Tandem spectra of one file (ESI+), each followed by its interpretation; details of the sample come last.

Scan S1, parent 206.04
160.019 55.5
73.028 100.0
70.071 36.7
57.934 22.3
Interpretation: Likely inorganic or metal-containing ion. A better scan would help confirm this. Estimated probability 0.78. Retention 498 s.

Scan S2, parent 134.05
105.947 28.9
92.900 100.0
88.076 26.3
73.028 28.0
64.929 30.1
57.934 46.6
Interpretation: Likely inorganic or metal-containing ion. Estimated probability 0.80. Retention 498 s.

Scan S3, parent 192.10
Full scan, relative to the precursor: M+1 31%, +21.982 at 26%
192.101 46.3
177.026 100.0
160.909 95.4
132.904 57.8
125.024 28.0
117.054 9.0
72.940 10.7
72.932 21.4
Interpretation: Likely inorganic or metal-containing ion. A better scan would help confirm this. Estimated probability 0.78. Retention 498 s.

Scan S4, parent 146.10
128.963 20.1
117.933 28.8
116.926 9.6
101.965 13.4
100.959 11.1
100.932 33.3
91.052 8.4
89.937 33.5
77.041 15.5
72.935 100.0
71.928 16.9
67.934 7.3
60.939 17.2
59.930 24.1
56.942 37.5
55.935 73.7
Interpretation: Likely inorganic or metal-containing ion. Estimated probability 0.80. Retention 498 s.

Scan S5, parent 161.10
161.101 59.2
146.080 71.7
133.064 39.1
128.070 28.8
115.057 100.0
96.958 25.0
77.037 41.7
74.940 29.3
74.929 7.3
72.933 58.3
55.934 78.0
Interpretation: Likely inorganic or metal-containing ion. A better scan would help confirm this. Estimated probability 0.78. Retention 499 s.

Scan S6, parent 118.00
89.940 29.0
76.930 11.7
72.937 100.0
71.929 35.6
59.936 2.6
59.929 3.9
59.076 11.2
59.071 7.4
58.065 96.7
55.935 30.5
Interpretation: Likely inorganic or metal-containing ion. Estimated probability 0.80. Retention 499 s.

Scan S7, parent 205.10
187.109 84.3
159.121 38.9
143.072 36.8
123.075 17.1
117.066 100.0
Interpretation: Likely inorganic or metal-containing ion. A better scan would help confirm this. Estimated probability 0.78. Retention 499 s.

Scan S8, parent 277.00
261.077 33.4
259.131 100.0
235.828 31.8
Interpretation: Likely inorganic or metal-containing ion. A better scan would help confirm this. Estimated probability 0.78. Retention 499 s.

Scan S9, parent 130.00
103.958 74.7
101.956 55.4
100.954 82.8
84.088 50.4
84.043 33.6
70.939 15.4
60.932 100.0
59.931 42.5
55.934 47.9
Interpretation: Likely inorganic or metal-containing ion. A better scan would help confirm this. Estimated probability 0.78. Retention 499 s.

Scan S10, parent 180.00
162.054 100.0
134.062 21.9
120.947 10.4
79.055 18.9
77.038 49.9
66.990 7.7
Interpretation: Likely inorganic or metal-containing ion. A better scan would help confirm this. Estimated probability 0.78. Retention 499 s.

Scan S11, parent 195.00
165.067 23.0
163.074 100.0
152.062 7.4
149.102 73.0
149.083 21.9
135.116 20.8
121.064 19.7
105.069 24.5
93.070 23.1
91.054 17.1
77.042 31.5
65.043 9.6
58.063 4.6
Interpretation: No annotation. Retention 499 s.

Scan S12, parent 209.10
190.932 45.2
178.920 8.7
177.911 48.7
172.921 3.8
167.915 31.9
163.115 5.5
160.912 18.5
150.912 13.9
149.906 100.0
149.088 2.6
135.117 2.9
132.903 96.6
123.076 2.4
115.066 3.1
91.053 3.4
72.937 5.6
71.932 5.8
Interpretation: Likely inorganic or metal-containing ion. Estimated probability 0.80. Retention 499 s.

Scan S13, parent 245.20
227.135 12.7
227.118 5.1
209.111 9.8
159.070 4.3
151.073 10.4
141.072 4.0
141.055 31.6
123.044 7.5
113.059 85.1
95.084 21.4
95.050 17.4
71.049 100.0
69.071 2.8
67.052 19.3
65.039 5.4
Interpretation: Likely inorganic or metal-containing ion. A better scan would help confirm this. Estimated probability 0.78. Retention 500 s.

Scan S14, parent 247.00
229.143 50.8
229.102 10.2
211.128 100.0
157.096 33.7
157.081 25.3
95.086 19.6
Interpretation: Likely inorganic or metal-containing ion. A better scan would help confirm this. Estimated probability 0.78. Retention 500 s.

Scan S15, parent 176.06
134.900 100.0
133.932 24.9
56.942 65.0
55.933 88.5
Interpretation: Likely inorganic or metal-containing ion. A better scan would help confirm this. Estimated probability 0.78. Retention 500 s.

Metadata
Species: Mus musculus
Acquired on: ABI Sciex 5600 TripleTOF
Study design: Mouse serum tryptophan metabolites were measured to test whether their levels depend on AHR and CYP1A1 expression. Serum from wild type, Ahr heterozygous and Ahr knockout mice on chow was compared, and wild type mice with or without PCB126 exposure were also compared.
Material: serum
Genotype: Ahr heterozygous (Ahr+/-)
Treatment: none (chow diet)
Sample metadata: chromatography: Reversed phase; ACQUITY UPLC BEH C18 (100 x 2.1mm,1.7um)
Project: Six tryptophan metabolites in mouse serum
